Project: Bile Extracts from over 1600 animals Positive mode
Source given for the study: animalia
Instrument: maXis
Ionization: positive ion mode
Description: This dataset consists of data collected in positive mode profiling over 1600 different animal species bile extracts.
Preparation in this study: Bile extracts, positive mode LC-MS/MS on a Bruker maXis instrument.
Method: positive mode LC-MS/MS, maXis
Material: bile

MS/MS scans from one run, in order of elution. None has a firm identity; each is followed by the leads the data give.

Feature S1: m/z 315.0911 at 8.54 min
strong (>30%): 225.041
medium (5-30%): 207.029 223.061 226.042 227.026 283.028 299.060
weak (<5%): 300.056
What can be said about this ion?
Reads as siloxane background ion. (p = 0.95)

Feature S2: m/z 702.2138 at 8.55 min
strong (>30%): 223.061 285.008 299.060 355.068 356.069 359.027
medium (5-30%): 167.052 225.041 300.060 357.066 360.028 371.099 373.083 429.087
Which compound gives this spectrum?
Reads as siloxane background ion. (p = 0.95)

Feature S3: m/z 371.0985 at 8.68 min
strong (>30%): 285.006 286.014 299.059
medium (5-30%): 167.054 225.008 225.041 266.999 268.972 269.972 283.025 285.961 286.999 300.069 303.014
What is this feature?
Reads as siloxane background ion. A better scan would help confirm this. (p = 0.93)

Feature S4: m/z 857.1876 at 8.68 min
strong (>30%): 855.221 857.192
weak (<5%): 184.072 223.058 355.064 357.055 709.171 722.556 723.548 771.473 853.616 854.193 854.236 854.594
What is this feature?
Reads as siloxane background ion. A better scan would help confirm this. (p = 0.93)

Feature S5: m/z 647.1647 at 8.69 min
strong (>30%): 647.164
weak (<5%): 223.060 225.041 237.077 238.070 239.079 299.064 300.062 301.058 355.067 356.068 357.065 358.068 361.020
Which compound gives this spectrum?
Reads as siloxane background ion. A better scan would help confirm this. (p = 0.93)

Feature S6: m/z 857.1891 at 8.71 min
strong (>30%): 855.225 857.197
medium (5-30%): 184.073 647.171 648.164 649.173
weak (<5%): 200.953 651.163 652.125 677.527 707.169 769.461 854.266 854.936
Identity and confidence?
Reads as siloxane background ion. A better scan would help confirm this. (p = 0.93)

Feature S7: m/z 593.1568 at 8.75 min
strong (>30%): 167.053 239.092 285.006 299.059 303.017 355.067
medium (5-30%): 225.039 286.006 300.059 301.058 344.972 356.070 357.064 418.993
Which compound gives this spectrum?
Reads as siloxane background ion. (p = 0.95)

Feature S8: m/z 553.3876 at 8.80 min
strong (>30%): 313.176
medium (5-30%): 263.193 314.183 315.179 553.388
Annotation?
Composition C30H58NaO5S+; not identified further. Another ion of the same compound would help confirm this. Some main peaks are unassigned, so the spectrum may be mixed.

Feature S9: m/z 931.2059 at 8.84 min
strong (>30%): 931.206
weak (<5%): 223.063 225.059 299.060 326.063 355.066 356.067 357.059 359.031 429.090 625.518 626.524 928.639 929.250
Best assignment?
Reads as siloxane background ion. A better scan would help confirm this. (p = 0.93)

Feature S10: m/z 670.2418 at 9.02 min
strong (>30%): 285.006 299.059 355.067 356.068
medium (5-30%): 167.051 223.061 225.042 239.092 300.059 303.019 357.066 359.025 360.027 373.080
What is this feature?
Reads as siloxane background ion. (p = 0.95)

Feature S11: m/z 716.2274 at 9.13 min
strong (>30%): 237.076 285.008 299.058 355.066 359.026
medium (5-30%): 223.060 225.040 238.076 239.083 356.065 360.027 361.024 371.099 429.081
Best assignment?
Reads as siloxane background ion. (p = 0.95)

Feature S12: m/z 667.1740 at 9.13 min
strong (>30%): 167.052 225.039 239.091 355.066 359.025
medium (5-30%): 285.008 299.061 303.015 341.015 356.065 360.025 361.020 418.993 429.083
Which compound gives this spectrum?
Reads as siloxane background ion. (p = 0.95)

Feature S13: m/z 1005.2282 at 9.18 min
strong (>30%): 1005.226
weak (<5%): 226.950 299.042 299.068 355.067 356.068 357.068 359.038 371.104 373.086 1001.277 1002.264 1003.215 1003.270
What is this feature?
Reads as siloxane background ion. A better scan would help confirm this. (p = 0.93)

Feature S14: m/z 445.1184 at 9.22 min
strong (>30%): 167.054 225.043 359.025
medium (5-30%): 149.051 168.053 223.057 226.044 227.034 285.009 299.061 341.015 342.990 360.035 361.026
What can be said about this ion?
Reads as siloxane background ion. (p = 0.95)

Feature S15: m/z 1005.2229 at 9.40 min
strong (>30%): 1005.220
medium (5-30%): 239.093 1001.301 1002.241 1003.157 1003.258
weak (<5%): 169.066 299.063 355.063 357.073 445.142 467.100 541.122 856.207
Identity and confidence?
Reads as siloxane background ion. A better scan would help confirm this. (p = 0.93)
